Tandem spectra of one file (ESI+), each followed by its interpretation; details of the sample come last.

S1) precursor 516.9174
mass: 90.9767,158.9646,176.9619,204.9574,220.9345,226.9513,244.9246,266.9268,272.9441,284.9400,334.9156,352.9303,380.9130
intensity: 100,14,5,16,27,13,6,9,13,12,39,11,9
Likely inorganic or metal-containing ion. tR 0.6 min.

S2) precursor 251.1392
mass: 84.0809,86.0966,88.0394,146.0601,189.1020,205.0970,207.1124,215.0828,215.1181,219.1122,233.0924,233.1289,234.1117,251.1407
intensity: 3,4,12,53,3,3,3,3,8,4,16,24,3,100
annotation: C5H10N+,C5H12N+,C3H6NO2+,C9H8NO+,C11H13N2O+ loss of C2H6O2,C11H13N2O2+ loss of C2H6O,C11H15N2O2+ loss of C2H4O,-,C13H15N2O+ loss of 2 H2O,C12H15N2O2+ loss of CH4O,-,C13H17N2O2+ loss of H2O,-,C13H19N2O3+ precursor
C13H19N2O3+; most likely C13H18N2O3 as [M+H]+. No structure assigned. tR 0.7 min.

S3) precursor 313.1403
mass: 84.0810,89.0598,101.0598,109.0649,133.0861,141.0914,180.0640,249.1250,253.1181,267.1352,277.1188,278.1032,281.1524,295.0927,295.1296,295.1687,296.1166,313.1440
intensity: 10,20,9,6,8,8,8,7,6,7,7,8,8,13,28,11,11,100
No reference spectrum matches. No formula scored well. Losses from the precursor: H2O to 295.1296, H2O + NH3 to 278.1032, 2 H2O to 277.1188, CH2O2 to 267.1352. Fragments with one fitting formula: 141.0914 C8H13O2+, 133.0861 C6H13O3+, 109.0649 C7H9O+, 101.0598 C5H9O2+, 89.0598 C4H9O2+, 84.0810 C5H10N+. tR 0.7 min.

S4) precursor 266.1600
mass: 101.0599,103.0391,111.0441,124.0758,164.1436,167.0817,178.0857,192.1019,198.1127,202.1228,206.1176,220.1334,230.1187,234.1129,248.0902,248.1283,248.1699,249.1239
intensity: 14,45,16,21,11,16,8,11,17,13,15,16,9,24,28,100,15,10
Ion formula probably C11H24NO6+. The call may need more than this one scan. tR 0.7 min.

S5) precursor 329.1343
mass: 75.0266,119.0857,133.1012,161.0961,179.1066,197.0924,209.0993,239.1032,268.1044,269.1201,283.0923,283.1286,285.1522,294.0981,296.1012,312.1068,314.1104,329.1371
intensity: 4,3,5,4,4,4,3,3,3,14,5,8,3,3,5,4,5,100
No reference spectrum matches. No formula scored well. Losses from the precursor: NH3 to 312.1068, CH2O2 to 283.1286, C2H6O to 283.0923, C5H8O4 to 197.0924. Fragments with one fitting formula: 133.1012 C10H13+, 119.0857 C9H11+. tR 0.8 min.

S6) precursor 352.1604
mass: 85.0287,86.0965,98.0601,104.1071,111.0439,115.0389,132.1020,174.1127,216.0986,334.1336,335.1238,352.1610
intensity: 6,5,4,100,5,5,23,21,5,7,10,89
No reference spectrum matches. Formula candidates: C14H26NO9+, score 0.76. If C14H26NO9+: fragments: 174.1127 C8H16NO3+, 115.0389 C5H7O3+, 111.0439 C6H7O2+, 85.0287 C4H5O2+. tR 1.0 min.

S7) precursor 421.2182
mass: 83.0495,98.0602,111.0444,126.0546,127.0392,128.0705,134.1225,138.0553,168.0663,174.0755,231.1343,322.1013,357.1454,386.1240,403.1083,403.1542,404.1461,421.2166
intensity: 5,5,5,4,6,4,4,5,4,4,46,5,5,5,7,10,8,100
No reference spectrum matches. Formula candidates: C18H33N2O9+, score 0.15. Fragments with one fitting formula: 138.0553 C7H8NO2+, 128.0705 C6H10NO2+, 127.0392 C6H7O3+, 111.0444 C6H7O2+, 98.0602 C5H8NO+, 83.0495 C5H7O+. tR 1.1 min.

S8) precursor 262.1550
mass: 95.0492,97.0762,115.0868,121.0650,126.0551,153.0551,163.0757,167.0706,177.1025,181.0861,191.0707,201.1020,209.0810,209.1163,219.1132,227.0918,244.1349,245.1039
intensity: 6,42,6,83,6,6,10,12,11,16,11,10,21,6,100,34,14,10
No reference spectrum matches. Formula candidates: C14H20N3O2+, score 0.22. Fragments with one fitting formula: 126.0551 C6H8NO2+, 121.0650 C8H9O+, 115.0868 C5H11N2O+, 97.0762 C5H9N2+, 95.0492 C6H7O+. tR 2.2 min.

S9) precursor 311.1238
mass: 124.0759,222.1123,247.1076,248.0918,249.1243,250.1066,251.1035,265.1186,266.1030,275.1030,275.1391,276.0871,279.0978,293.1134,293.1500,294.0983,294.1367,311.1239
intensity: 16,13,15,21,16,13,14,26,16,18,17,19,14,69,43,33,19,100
annotation: C7H10NO+,C12H16NO3+ loss of C2H3NO3,C13H15N2O3+ loss of CH2O2 + H2O,C13H14NO4+ loss of CH5NO2,C13H17N2O3+ loss of CH2O3,-,C12H15N2O4+ loss of C2H4O2,C13H17N2O4+ loss of CH2O2,C13H16NO5+ loss of CH3NO,C14H15N2O4+ loss of 2 H2O,-,C14H14NO5+ loss of H2O + NH3,C13H15N2O5+ loss of CH4O,C14H17N2O5+ loss of H2O,-,C14H16NO6+ loss of NH3,-,C14H19N2O6+ precursor
C14H19N2O6+; most likely C14H18N2O6 as [M+H]+. No structure assigned. tR 2.3 min.

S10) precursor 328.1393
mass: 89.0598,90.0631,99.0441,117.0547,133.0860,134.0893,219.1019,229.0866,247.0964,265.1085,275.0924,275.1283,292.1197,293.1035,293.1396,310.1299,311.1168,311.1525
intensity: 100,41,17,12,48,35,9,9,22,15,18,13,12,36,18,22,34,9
C15H22NO7+; most likely C15H18O7 as [M+NH4]+. No structure assigned. tR 3.1 min.

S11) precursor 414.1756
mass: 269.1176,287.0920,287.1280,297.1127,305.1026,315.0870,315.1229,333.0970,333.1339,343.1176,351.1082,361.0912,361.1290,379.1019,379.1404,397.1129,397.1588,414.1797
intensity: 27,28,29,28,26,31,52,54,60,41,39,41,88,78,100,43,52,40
annotation: C17H17O3+,C16H15O5+,C17H19O4+,C18H17O4+,C16H17O6+,C17H15O6+ loss of C2H13NO3,C18H19O5+ loss of CH9NO4,C17H17O7+ loss of C2H11NO2,C18H21O6+ loss of CH7NO3,C19H19O6+ loss of H9NO3,C17H19O8+ loss of C2H9NO,-,C19H21O7+ loss of 2 H2O + NH3,-,-,-,-,C19H28NO9+ precursor
C19H28NO9+; most likely C19H24O9 as [M+NH4]+. No structure assigned. tR 3.2 min.

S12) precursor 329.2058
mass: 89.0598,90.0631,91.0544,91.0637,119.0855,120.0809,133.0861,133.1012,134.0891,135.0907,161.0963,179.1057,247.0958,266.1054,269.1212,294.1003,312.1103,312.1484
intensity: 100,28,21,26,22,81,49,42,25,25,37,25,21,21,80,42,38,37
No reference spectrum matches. No formula scored well. Fragments with one fitting formula: 133.1012 C10H13+, 133.0861 C6H13O3+, 120.0809 C8H10N+, 119.0855 C9H11+, 91.0544 C7H7+, 89.0598 C4H9O2+. tR 3.2 min.

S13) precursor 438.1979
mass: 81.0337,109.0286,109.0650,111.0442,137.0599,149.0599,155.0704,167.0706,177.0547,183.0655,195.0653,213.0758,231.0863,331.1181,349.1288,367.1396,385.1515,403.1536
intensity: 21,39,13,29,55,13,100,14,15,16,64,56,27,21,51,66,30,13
annotation: C5H5O+,C6H5O2+,C7H9O+,C6H7O2+,C8H9O2+,C9H9O2+,C8H11O3+,C9H11O3+,C10H9O3+,C9H11O4+,C10H11O4+,C10H13O5+,C10H15O6+,-,C18H21O7+ loss of H11NO4,C18H23O8+ loss of H9NO3,-,-
Ion formula probably C18H32NO11+. tR 3.2 min.

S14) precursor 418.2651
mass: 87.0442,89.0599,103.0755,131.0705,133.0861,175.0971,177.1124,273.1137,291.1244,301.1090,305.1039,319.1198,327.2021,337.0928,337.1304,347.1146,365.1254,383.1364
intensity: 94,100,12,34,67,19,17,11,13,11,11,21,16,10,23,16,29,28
annotation: C4H7O2+,C4H9O2+,C5H11O2+,C6H11O3+,C6H13O3+,C8H15O4+,C8H17O4+,-,-,-,-,-,C14H31O8+ loss of C3H9NO2,-,-,-,-,-
C17H40NO10+; most likely C17H36O10 as [M+NH4]+. No structure assigned. tR 3.6 min.
Ranked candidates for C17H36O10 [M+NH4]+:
- 0.27 COC(O)COCCOCCOCCOCCOCCOCCOCCO
- 0.73 not listed

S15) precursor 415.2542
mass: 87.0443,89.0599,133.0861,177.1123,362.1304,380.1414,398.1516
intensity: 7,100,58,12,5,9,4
annotation: C4H7O2+,C4H9O2+ (*CCOCCO),C6H13O3+ (*CCOCCOCCO),C8H17O4+ (*CCOCCOCCOCCO),-,-,-
Likely Nonaethylene glycol, OCCOCCOCCOCCOCCOCCOCCOCCOCCO (C18H38O10, [M+H]+). Class: Organooxygen compounds. tR 3.7 min.
Ranked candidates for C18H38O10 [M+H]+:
- 0.88 Nonaethylene glycol, OCCOCCOCCOCCOCCOCCOCCOCCOCCO
- 0.12 not listed

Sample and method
Source given for the study: Ocean Environmental Samples
MS platform: Q Exactive
Study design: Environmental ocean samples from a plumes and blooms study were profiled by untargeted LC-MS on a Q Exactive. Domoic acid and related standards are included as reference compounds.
Method: Q Exactive LC-MS
Title: 220420 PlumesBlooms EnvMetabOrbi
